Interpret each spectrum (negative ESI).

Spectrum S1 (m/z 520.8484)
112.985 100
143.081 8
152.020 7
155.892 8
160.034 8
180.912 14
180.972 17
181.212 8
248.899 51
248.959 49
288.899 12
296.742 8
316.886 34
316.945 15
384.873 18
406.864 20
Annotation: Reads as inorganic or metal-containing ion. Estimated probability 0.80. The spectrum may be mixed. Eluted at 3.9 min. Energy setting: 35.

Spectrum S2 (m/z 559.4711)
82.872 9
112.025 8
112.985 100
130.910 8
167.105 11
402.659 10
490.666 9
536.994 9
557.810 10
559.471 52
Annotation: Ion formula C36H63O4-; adduct and structure open. This scan alone may not settle the call. Some main peaks are unassigned, so the spectrum may be mixed. The spectrum may be mixed. Eluted at 3.9 min. Energy setting: 35.

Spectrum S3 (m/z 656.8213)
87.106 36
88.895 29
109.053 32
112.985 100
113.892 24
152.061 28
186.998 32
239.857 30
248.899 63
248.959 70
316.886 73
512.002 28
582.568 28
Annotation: Reads as inorganic or metal-containing ion. Estimated probability 0.65. The spectrum may be mixed. Eluted at 3.9 min. Energy setting: 35.

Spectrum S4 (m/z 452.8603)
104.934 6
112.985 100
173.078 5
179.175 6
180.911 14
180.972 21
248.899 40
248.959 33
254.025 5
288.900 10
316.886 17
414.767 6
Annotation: Reads as inorganic or metal-containing ion. Estimated probability 0.80. The spectrum may be mixed. Eluted at 3.9 min. Energy setting: 35.

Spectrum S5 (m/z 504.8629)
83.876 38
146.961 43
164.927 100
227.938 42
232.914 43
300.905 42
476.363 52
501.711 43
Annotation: Reads as inorganic or metal-containing ion. Estimated probability 0.65. The spectrum may be mixed. Eluted at 3.9 min. Energy setting: 35.

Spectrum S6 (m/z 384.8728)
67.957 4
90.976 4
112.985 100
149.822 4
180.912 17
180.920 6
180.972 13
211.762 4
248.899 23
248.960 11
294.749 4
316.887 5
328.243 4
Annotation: Reads as inorganic or metal-containing ion. Estimated probability 0.80. The spectrum may be mixed. Eluted at 3.9 min. Energy setting: 35.

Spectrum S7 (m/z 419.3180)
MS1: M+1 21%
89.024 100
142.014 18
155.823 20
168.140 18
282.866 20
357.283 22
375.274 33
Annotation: No confident match or formula. Eluted at 3.9 min. Energy setting: 35.

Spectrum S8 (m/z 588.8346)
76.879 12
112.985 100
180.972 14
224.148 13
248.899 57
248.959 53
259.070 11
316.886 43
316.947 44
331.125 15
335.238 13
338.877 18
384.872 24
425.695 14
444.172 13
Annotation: Reads as inorganic or metal-containing ion. Estimated probability 0.80. The spectrum may be mixed. Eluted at 3.9 min. Energy setting: 35.

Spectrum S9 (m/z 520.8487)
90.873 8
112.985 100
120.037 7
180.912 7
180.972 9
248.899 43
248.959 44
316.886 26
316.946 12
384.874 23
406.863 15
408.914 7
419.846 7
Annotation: Reads as inorganic or metal-containing ion. Estimated probability 0.80. The spectrum may be mixed. Eluted at 4.0 min. Energy setting: 35.

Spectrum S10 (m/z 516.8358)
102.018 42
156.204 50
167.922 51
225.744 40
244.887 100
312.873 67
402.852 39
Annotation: Reads as inorganic or metal-containing ion. Estimated probability 0.65. The spectrum may be mixed. Eluted at 4.0 min. Energy setting: 35.

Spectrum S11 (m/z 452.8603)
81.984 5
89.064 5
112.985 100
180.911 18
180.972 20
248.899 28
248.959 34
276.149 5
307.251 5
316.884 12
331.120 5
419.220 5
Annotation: Reads as inorganic or metal-containing ion. Estimated probability 0.80. The spectrum may be mixed. Eluted at 4.0 min. Energy setting: 35.

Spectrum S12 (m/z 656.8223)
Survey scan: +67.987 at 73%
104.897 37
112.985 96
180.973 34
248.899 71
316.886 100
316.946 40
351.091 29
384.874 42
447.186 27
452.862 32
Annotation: Reads as inorganic or metal-containing ion. Estimated probability 0.80. Eluted at 4.0 min. Energy setting: 35.

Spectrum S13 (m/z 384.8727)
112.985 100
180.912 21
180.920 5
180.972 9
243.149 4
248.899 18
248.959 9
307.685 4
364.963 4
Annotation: Reads as inorganic or metal-containing ion. Estimated probability 0.80. The spectrum may be mixed. Eluted at 4.0 min. Energy setting: 35.

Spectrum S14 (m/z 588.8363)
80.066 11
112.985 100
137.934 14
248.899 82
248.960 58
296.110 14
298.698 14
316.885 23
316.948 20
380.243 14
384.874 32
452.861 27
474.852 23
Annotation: Reads as inorganic or metal-containing ion. Estimated probability 0.80. The spectrum may be mixed. Eluted at 4.0 min. Energy setting: 35.

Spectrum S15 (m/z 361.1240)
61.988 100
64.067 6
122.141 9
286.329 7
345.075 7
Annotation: Formula candidates: C14H21N2O9-, score 0.10. Eluted at 4.0 min. Energy setting: 35.

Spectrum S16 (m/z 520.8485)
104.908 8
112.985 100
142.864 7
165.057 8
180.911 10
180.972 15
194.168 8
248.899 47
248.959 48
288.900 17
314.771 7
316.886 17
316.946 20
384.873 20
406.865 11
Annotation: Reads as inorganic or metal-containing ion. Estimated probability 0.80. The spectrum may be mixed. Eluted at 4.0 min. Energy setting: 35.

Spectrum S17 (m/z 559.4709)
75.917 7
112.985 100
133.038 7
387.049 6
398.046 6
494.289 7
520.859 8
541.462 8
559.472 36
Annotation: Ion formula C36H63O4-; adduct and structure open. This scan alone may not settle the call. Some main peaks are unassigned, so the spectrum may be mixed. The spectrum may be mixed. Eluted at 4.0 min. Energy setting: 35.

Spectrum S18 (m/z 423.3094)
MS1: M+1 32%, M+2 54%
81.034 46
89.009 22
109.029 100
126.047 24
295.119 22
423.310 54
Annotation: Best ion formula, uncertain: C25H43O5-. This scan alone may not settle the call. Estimated probability 0.70. Eluted at 4.0 min. Energy setting: 35.
Annotated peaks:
- 81.034 C5H5O-
- 109.029 C6H5O2-
- 423.310 C25H43O5- (precursor)

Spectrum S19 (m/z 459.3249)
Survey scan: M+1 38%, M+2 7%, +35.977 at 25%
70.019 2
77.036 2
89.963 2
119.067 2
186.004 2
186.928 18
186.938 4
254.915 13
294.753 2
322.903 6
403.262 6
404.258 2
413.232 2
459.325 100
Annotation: Ion formula C32H43O2-; adduct and structure open. Another ion of the same compound would help confirm this. Eluted at 4.0 min. Energy setting: 35.

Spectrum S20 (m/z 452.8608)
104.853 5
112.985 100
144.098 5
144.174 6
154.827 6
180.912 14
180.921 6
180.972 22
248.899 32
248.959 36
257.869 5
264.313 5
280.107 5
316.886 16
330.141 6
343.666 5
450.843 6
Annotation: Reads as inorganic or metal-containing ion. Estimated probability 0.80. The spectrum may be mixed. Eluted at 4.0 min. Energy setting: 35.

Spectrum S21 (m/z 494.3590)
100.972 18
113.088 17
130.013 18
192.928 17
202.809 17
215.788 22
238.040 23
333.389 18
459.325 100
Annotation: Formula candidates: C25H53NO6P-, score 0.37; C27H48N3O5-, score 0.09. Eluted at 4.0 min. Energy setting: 35.

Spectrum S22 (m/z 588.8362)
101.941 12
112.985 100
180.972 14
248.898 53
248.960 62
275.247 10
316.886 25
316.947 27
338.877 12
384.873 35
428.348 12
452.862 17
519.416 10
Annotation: Reads as inorganic or metal-containing ion. Estimated probability 0.80. The spectrum may be mixed. Eluted at 4.1 min. Energy setting: 35.

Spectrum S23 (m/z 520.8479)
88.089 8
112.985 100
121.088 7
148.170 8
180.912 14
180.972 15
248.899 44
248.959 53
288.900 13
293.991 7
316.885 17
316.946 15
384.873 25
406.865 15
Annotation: Reads as inorganic or metal-containing ion. Estimated probability 0.80. The spectrum may be mixed. Eluted at 4.1 min. Energy setting: 35.

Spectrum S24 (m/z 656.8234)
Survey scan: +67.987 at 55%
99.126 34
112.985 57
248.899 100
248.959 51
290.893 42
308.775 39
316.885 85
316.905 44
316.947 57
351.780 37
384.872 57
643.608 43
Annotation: Reads as inorganic or metal-containing ion. Estimated probability 0.65. Eluted at 4.1 min. Energy setting: 35.

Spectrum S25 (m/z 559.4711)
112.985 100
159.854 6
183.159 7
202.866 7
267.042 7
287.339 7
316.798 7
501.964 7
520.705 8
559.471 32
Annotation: Ion formula C36H63O4-; adduct and structure open. This scan alone may not settle the call. Some main peaks are unassigned, so the spectrum may be mixed. The spectrum may be mixed. Eluted at 4.1 min. Energy setting: 35.

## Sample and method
Sample origin: Homo sapiens
MS platform: Obitrap ID-X Tribrid
Run details: method: HILIC, negative ESI, metabolomics; clinical group: deceased body donor; material: tibial bone; time: 2-10 days (fresh, pre-placement); decomposition stage: Fresh
Project: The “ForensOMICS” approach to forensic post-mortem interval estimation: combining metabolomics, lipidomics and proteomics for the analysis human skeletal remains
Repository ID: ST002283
